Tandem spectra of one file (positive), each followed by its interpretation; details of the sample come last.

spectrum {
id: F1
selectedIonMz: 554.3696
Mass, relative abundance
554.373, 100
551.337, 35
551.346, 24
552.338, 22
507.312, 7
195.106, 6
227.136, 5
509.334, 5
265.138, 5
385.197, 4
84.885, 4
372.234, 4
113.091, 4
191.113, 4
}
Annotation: No annotation. Retention 391 s.

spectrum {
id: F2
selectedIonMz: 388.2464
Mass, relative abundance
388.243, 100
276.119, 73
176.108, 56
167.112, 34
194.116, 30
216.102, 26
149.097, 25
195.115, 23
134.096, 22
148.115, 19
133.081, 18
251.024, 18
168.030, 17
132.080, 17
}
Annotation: By mass alone: 149.097 C10H13O+, 134.096 C9H12N+, 132.080 C9H10N+. Retention 392 s.

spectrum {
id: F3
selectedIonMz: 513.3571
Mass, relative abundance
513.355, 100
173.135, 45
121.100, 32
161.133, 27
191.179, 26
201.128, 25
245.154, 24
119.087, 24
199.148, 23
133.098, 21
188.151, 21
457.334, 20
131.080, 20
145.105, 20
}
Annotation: Tentative composition C32H49O5+. Retention 388 s.

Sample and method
Source given for the study: Homo sapiens
Mass spectrometer: maXis
Preparation in this study: Swabs of laptop surface extracted and analysed by LC-MS/MS on a Bruker maXis instrument.
Study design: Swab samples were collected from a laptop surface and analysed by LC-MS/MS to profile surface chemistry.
This injection: material: laptop surface swab; setting: laptop surface
Project: laptop v3
